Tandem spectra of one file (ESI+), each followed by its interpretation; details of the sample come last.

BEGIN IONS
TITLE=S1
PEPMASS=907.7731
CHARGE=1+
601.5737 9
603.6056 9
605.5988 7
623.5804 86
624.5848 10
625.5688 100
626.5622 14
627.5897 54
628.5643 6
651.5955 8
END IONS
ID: Ion formula C57H104NaO6+; adduct and structure open. This scan alone may not settle the call. Elutes at 28.4 min.

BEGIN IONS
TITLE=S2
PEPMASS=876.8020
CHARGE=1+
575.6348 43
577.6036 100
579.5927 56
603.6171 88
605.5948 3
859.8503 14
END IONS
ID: Ion formula C55H106NO6+; adduct and structure open. This scan alone may not settle the call. Elutes at 28.4 min.

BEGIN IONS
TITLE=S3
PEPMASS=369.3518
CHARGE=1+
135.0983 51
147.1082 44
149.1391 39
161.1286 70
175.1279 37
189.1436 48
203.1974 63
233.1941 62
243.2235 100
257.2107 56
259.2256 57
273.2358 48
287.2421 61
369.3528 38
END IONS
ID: Ion formula C27H45+; adduct and structure open. This scan alone may not settle the call. Some main peaks are unassigned, so the spectrum may be mixed. Elutes at 28.4 min.

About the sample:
Species: Homo sapiens
Mass spectrometer: LTQ Velos ETD
Method: LC-MS/MS lipidomics, positive mode
Material: blood plasma
Study: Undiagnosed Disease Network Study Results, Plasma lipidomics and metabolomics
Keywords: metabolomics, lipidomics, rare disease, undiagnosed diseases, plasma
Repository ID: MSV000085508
